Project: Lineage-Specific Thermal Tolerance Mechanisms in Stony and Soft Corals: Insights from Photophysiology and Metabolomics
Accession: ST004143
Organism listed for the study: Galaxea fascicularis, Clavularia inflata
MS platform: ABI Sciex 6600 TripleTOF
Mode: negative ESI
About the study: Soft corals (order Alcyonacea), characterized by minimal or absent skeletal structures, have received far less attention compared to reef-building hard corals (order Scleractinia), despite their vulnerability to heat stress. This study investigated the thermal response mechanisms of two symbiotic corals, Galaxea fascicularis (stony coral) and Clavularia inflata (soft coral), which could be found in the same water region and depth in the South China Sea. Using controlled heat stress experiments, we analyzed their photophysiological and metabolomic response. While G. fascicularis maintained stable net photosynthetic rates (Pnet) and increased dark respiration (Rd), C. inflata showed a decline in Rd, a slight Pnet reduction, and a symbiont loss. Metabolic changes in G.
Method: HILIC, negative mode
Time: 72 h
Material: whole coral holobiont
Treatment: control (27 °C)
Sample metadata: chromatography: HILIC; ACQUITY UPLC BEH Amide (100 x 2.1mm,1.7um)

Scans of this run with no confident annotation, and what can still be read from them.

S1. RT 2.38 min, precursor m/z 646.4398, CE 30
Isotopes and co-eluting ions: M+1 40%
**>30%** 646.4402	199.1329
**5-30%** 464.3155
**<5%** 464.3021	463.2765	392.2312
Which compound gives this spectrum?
Formula candidates: C36H60N3O7- (score 0.11, explains 100%).

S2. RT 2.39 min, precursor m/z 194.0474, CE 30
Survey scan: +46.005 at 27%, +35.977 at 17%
**>30%** 96.9607 [HO4S- loss of C6H11N]
**5-30%** 178.0552	79.9578
**<5%** 194.0486 [precursor]
Which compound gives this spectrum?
Ion C6H12NO4S-, likely [M-H]- of C6H13NO4S; structure open. Likely class: Organic sulfuric acids and derivatives. Confidence 0.71.
Possible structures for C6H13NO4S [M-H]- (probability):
- 13% O=S(=O)(O)OCCCCN1CC1 (in silico)
- 87% none of these

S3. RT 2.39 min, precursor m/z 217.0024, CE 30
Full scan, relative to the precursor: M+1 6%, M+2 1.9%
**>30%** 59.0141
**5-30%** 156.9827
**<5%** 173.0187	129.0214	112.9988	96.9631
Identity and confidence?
Losses from the precursor: C2H4O2 to 156.9827. Fragments with one fitting formula: 59.0141 C2H3O2-.

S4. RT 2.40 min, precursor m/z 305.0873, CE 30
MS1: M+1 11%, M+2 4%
**>30%** 124.9893	59.0135 [C2H3O2-]
**5-30%** 97.0356	97.0287 [C5H5O2-]	89.0240 [C3H5O3-]	43.0205 [C2H3O-]
Best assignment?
Tentative composition C12H17O9-. Confidence 0.83.

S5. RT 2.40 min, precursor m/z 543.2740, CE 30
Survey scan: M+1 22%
**>30%** 307.1937 [C18H27O4-]	253.0937
**5-30%** 405.2791 [C21H42O5P- loss of C4H3NaO4]	289.1742	271.1805	125.0591
**<5%** 220.0597
Annotation?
A weak lead: LPG 19:2, C25H47O9P, [M+Na-2H]-. This ion alone may not settle the call. Confidence 0.77.

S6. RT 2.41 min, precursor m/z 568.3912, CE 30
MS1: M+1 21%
**>30%** 494.3589 [C25H53NO6P- loss of C3H6O2]
What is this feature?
Ion C28H59NO8P-, likely [M+CH3COO]- of C26H56NO6P; structure open. Likely class: Glycerophospholipids. Confidence 0.82.

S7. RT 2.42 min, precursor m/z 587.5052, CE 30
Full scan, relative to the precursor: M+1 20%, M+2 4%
**>30%** 587.4987 [precursor]	331.2606 [C22H35O2-]	303.2329 [C20H31O2-]	283.2723	255.2296 [C16H31O2-]
**5-30%** 349.2807	283.2523
**<5%** 331.2831
What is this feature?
Ion C38H67O4-, likely [M-H]- of C38H68O4; structure open. Confidence 0.88.
Possible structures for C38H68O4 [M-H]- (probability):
- 30% 9-hexadecanoyloxydocosa-10,13,16-trienoic acid, CCCCCC=CCC=CCC=CC(CCCCCCCC(=O)O)OC(=O)CCCCCCCCCCCCCCC
- 7% 10-octadecanoyloxyicosa-11,14,17-trienoic acid, CCC=CCC=CCC=CC(CCCCCCCCC(=O)O)OC(=O)CCCCCCCCCCCCCCCCC
- 4% CCC=CCC=CCC=CCCCCCC(CCCCCC(=O)O)OC(=O)CCCCCCCCCCCCCCC (in silico)
- 59% none of these

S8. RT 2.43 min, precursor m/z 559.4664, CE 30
**>30%** 559.4645	331.2606 [C22H35O2-]	303.2279	255.2333 [C16H31O2-]
**5-30%** 321.2351	255.2462	227.0274
Which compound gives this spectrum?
Composition C36H63O4-; not identified further. This scan alone may not settle the call. Confidence 0.97. The spectrum may be mixed.

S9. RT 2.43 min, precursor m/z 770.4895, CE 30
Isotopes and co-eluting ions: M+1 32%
**>30%** 770.4965 [precursor]
**5-30%** 325.2023 [C18H29O5-]
**<5%** 718.5643	556.3973	556.3668 [C26H55NO9P-]	462.3059	303.2350 [C20H31O2-]	61.9882
What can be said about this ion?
Tentative composition C41H73NO10P-. This scan alone may not settle the call. Confidence 0.78.
Possible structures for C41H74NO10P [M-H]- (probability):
- 12% CCCCCCCCC=CCCCCCCC=COC(COC(=O)CC=CCC1C(O)CC(O)C1C=CC(O)CCCCC)COP(=O)(O)OCCN
- 10% CCCCCCC=CCCCCCCCCC=COC(COC(=O)CC=CCC1C(O)CC(O)C1C=CC(O)CCCCC)COP(=O)(O)OCCN
- 5% CCCCCCC=CCCCCCCCCC=COCC(COP(=O)(O)OCCN)OC(=O)CC=CCC1C(O)CC(O)C1C=CC(O)CCCCC
- 4% CCCCCCCCC=CCCCCCCC=COCC(COP(=O)(O)OCCN)OC(=O)CC=CCC1C(O)CC(O)C1C=CC(O)CCCCC
- 69% none of these

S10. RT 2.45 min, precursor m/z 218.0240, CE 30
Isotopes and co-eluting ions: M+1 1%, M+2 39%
**>30%** 168.0325 [C4H10NO4S- loss of CH3Cl]	96.9601 [HO4S- loss of C5H12ClN]
**5-30%** 79.9565
**<5%** 97.0311
Which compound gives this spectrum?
Ion C5H13ClNO4S-, likely [M+Cl]- of C5H13NO4S; structure open. This ion alone may not settle the call. Confidence 0.80.

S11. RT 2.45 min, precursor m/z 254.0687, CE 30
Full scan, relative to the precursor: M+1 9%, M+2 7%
**>30%** 180.0315 [C5H10NO4S- loss of C3H6O2]	96.9597 [HO4S- loss of C8H15NO2]	59.0142 [C2H3O2- loss of C6H13NO4S]
**5-30%** 61.9878
**<5%** 79.9542
Best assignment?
Tentative composition C8H16NO6S-. This ion alone may not settle the call. Confidence 0.64.

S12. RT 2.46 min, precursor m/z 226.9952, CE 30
**>30%** 112.9875 [C4HO4- loss of C2H7ClO3]	99.0071 [C4H3O3- loss of C2H5ClO4]	71.0140 [C3H3O2- loss of C3H5ClO5]
**5-30%** 142.9966 [C5H3O5- loss of CH5ClO2]	84.9928 [C3HO3- loss of C3H7ClO4]	83.0113	73.0300 [C3H5O2- loss of C3H3ClO5]	59.0132 [C2H3O2- loss of C4H5ClO5]	57.0350 [C3H5O- loss of C3H3ClO6]	41.0042 [C2HO- loss of C4H7ClO6]
Best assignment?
Tentative composition C6H8ClO7-. Confidence 0.53.
Possible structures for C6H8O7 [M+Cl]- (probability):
- 9% 5-[(1S)-1,2-dihydroxyethyl]-3,4,5-trihydroxyfuran-2-one, O=C1OC(O)(C(O)CO)C(O)=C1O
- 6% O=C1OC(C(O)CO)C(O)=C1OO
- 85% none of these

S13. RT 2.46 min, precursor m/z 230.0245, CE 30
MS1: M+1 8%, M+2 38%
**>30%** 180.0320 [C5H10NO4S- loss of CH3Cl]	96.9589 [HO4S- loss of C6H12ClN]
**<5%** 59.0157
Best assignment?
Tentative composition C6H13ClNO4S-. This ion alone may not settle the call. Confidence 0.67.

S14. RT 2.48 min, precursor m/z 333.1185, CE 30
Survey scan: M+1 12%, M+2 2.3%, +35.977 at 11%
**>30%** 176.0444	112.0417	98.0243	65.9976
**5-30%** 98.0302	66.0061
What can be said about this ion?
Formula candidates: C13H22N2O6P- (score 0.19, explains 90%). Fragments with one fitting formula: 112.0417 C5H6NO2-.

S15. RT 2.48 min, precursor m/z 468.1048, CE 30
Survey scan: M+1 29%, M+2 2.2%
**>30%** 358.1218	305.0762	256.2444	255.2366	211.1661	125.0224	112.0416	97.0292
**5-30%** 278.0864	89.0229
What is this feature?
Fragments with one fitting formula: 112.0416 C5H6NO2-, 89.0229 C3H5O3-. Commonly read as 89.0229 (lactate), though other structures fit.

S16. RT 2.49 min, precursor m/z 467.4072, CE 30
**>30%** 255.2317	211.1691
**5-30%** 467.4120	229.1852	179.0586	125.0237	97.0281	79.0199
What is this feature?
Formula candidates: C29H55O4- (score 0.90, explains 80%). Assuming C29H55O4-: fragments: 255.2317 C16H31O2-, 211.1691 C13H23O2-, 125.0237 C6H5O3-, 97.0281 C5H5O2-, 79.0199 C5H3O-. The spectrum may be mixed.

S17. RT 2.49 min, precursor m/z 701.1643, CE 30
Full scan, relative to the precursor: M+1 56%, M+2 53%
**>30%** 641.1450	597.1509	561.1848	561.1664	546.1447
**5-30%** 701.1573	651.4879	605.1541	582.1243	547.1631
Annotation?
Formula candidates: C40H29O12- (score 0.33, explains 88%). Losses from the precursor: C2H4O2 to 641.1450.

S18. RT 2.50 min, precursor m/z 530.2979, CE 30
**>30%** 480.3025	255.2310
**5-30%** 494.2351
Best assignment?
Composition C24H50ClNO7P-; not identified further.

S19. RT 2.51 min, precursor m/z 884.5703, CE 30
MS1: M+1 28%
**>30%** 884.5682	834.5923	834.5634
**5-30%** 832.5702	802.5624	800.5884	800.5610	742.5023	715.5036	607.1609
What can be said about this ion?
Tentative composition C47H83NO12P-. This ion alone may not settle the call.

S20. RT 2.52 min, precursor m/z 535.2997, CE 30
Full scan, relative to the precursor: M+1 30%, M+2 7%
**>30%** 535.3057 [precursor]	307.2635 [C20H35O2-]
**<5%** 533.5843	227.0317	153.0024
Identity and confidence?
A weak lead: LPG 20:2, C26H49O9P, [M-H]-. Confidence 0.61.

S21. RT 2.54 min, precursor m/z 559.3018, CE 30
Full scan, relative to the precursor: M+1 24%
**>30%** 559.2969 [precursor]	331.2638 [C22H35O2-]
**5-30%** 509.3370
**<5%** 467.2601	330.2136	227.0254	152.9960	152.9913
Annotation?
A weak lead: LPG 22:4, C28H49O9P, [M-H]-. Confidence 0.53.

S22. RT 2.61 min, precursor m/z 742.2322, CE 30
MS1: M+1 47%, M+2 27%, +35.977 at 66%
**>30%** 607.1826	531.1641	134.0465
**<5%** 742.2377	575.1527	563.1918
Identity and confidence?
Formula candidates: C36H40NO16- (score 0.33, explains 92%); C29H44NO21- (score 0.16, explains 92%).

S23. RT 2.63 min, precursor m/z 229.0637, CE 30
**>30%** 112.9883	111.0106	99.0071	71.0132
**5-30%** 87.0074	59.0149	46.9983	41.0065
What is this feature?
Fragments with one fitting formula: 87.0074 C3H3O3-, 71.0132 C3H3O2-, 59.0149 C2H3O2-. The spectrum may be mixed.

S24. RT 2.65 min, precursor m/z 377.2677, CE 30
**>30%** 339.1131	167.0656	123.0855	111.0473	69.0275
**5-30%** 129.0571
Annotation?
Tentative composition C23H37O4-. Much of the strong signal is not assigned to this ion.

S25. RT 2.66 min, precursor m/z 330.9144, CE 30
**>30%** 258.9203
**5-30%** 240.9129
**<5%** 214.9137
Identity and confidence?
Likely metal adduct ion. Confidence 0.61.

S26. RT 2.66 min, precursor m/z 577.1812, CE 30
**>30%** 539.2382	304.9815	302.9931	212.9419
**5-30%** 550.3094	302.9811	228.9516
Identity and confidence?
Formula candidates: C28H34O11P- (score 0.13, explains 76%).

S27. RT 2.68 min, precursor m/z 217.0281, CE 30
**>30%** 59.0151 [C2H3O2- loss of C5H6N2O2S]
**5-30%** 157.1214	156.9872	156.9803	135.0408 [C3H7N2O4- loss of C4H2S]	72.9956
**<5%** 129.0243
Annotation?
Tentative composition C7H9N2O4S-. This scan alone may not settle the call. Confidence 0.79. The spectrum may be mixed.

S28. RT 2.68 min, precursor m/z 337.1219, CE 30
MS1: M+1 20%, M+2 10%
**>30%** 186.0889	164.0731	164.0620	149.0331	147.0448 [C9H7O2- loss of C7H14N2O2S]	141.0627	99.0559 [C4H7N2O-]	46.9974 [CH3S-]
**5-30%** 255.0107	172.0501
What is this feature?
[M-H]- of C16H22N2O4S; a weak lead is N-acetyl-methionyl-phenylalanine, CSCCC(NC(C)=O)C(=O)NC(Cc1ccccc1)C(=O)O or something close to it. Likely class: Carboxylic acids and derivatives. This scan alone may not settle the call. Confidence 0.54.
Possible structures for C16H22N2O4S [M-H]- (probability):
- 54% N-acetyl-methionyl-phenylalanine, CSCCC(NC(C)=O)C(=O)NC(Cc1ccccc1)C(=O)O
- 46% none of these

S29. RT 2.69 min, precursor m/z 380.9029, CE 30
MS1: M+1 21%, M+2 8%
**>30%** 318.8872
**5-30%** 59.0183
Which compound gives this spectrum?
Likely inorganic or metal-containing ion. This scan alone may not settle the call. Confidence 0.78.

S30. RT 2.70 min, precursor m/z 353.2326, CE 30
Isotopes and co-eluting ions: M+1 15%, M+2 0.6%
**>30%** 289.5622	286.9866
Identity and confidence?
Tentative composition C20H33O5-. This scan alone may not settle the call. Much of the strong signal is not assigned to this ion.

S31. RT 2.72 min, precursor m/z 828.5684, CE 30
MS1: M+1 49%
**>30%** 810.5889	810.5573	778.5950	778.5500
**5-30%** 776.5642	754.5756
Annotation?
Tentative composition C45H83NO10P-. This scan alone may not settle the call.

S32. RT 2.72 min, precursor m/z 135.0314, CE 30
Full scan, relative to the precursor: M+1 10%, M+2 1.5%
**>30%** 92.0260 [C4H2N3- loss of HNCO]	65.0161 [C3HN2- loss of C2H2N2O]
**5-30%** 99.9303	66.0098
**<5%** 133.0160	108.0422	106.0293	64.0080
Identity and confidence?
Composition C5H3N4O-; not identified further. This scan alone may not settle the call. Confidence 0.98.

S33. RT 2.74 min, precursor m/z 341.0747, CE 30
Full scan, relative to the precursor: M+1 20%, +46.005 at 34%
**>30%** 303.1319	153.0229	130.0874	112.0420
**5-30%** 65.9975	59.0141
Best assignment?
Fragments with one fitting formula: 112.0420 C5H6NO2-, 59.0141 C2H3O2-.

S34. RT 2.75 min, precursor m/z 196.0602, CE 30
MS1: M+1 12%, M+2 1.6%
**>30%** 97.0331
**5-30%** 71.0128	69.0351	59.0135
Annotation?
Composition C9H10NO4-; not identified further. Much of the strong signal is not assigned to this ion.
